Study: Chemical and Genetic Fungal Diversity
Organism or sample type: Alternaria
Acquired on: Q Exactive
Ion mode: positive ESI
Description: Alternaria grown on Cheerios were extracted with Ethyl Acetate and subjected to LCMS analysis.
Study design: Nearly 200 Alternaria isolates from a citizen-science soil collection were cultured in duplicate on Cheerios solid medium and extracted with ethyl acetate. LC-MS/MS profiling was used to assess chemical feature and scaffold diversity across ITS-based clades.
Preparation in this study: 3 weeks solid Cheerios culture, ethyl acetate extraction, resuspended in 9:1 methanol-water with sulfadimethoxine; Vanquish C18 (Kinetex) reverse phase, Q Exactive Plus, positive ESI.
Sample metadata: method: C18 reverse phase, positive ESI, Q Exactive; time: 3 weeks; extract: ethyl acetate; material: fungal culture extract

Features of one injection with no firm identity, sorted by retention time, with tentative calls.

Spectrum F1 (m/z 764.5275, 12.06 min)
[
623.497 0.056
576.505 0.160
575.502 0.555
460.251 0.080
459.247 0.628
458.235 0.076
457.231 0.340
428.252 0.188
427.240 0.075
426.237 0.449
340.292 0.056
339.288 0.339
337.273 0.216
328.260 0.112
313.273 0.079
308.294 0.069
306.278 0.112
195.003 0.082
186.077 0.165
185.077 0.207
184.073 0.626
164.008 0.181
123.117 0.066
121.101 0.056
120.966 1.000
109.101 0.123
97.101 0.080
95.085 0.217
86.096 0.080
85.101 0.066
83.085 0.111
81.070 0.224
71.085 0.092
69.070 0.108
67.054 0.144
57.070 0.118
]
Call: Fragments with one fitting formula: 123.117 C9H15+, 121.101 C9H13+, 109.101 C8H13+, 97.101 C7H13+, 95.085 C7H11+, 86.096 C5H12N+, 85.101 C6H13+, 83.085 C6H11+, 81.070 C6H9+, 71.085 C5H11+, 69.070 C5H9+, 67.054 C5H7+, 57.070 C4H9+. No formula scored well. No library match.

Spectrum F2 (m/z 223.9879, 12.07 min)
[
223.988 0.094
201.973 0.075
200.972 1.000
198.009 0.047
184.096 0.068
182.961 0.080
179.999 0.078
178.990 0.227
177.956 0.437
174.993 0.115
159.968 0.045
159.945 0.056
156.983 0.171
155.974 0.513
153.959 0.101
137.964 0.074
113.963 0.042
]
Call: Reads as inorganic or metal-containing ion.

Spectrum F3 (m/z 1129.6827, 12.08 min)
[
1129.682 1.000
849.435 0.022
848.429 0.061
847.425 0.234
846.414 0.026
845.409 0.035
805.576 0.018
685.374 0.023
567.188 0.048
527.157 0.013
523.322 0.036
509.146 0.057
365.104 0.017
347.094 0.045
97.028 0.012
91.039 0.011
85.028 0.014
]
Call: Fragments with one fitting formula: 97.028 C5H5O2+, 85.028 C4H5O2+. No formula scored well. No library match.

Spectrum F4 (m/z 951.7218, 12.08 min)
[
951.721 1.000 C57H100NaO9+ precursor
672.487 0.059
671.483 0.267 C39H68NaO7+
670.473 0.012
669.463 0.015
655.489 0.013 C39H68NaO6+
599.499 0.018 C37H68NaO4+
354.232 0.021
353.229 0.229 C18H34NaO5+
335.218 0.024 C18H32NaO4+
146.981 0.018
123.116 0.012 C9H15+
121.101 0.013 C9H13+
109.101 0.031 C8H13+
107.085 0.015 C8H11+
97.101 0.013 C7H13+
95.085 0.047 C7H11+
93.070 0.018 C7H9+
83.085 0.015 C6H11+
81.070 0.056 C6H9+
79.054 0.013 C6H7+
71.085 0.011 C5H11+
69.070 0.017 C5H9+
67.054 0.048 C5H7+
]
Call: Ion formula probably C57H100NaO9+.

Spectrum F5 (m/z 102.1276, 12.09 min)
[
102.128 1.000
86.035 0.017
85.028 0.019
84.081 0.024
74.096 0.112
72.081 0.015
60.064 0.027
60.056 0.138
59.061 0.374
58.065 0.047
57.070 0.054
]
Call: Composition C6H16N+; not identified further.

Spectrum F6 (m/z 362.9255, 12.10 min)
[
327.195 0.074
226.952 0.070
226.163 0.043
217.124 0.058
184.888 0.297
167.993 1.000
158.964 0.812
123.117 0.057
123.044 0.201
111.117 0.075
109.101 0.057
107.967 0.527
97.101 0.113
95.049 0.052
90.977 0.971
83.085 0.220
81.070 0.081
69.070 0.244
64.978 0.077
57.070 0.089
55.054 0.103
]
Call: Reads as inorganic or metal-containing ion. This scan alone may not settle the call.

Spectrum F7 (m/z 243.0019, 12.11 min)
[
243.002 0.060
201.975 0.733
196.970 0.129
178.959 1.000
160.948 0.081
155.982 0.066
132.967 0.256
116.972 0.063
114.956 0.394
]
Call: Reads as inorganic or metal-containing ion.

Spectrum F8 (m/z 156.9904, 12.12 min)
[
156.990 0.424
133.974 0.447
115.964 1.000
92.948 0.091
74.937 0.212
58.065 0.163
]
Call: Reads as inorganic or metal-containing ion.

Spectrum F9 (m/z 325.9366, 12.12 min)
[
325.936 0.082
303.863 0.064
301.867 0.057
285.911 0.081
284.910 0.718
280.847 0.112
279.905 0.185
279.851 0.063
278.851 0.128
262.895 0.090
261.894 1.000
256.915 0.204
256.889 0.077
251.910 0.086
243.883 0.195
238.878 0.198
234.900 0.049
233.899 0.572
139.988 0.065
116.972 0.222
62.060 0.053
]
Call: Reads as inorganic or metal-containing ion.

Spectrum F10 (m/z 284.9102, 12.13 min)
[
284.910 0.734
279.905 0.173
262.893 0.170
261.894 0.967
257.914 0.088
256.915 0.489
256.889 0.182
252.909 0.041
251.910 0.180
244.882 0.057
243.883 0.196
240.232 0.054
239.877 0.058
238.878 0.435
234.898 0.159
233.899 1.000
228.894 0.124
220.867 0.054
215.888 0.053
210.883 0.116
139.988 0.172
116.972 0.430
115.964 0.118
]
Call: Reads as inorganic or metal-containing ion.

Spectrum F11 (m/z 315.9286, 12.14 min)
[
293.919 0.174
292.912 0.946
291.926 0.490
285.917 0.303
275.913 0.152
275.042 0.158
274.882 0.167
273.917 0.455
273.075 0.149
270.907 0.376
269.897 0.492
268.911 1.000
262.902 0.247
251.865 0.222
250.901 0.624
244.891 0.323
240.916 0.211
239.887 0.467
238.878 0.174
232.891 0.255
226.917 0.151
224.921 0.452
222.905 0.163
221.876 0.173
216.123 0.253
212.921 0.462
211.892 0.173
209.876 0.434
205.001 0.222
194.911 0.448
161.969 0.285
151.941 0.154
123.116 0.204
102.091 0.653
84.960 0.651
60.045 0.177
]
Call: Reads as inorganic or metal-containing ion.

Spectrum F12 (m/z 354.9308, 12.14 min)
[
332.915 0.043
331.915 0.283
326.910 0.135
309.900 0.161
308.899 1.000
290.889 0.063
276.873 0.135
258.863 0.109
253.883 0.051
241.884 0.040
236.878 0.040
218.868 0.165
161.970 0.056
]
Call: Reads as inorganic or metal-containing ion.

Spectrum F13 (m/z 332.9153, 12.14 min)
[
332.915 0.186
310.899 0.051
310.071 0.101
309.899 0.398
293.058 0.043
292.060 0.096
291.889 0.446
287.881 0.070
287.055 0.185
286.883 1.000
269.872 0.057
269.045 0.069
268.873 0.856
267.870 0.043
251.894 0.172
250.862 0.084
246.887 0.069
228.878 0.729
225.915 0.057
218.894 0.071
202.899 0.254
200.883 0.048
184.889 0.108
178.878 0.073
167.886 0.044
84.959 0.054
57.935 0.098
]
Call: Reads as inorganic or metal-containing ion.

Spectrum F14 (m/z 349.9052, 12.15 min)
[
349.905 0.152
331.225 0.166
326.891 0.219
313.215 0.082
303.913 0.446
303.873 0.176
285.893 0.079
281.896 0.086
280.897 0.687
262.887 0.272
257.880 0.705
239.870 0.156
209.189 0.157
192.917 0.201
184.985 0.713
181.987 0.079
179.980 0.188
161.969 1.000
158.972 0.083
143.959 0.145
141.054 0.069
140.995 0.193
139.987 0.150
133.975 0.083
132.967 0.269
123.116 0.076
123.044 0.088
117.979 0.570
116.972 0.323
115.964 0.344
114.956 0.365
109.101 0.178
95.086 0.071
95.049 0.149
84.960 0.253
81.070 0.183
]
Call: Reads as inorganic or metal-containing ion.

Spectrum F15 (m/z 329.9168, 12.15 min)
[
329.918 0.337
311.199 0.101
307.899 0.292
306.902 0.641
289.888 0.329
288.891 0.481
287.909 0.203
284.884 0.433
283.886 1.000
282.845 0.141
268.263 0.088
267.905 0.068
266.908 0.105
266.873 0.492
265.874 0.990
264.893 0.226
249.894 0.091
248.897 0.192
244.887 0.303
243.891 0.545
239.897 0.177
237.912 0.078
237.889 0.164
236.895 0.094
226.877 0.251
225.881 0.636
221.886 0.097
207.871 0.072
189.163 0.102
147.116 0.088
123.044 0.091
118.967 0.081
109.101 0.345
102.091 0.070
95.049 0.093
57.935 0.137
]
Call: Reads as inorganic or metal-containing ion.
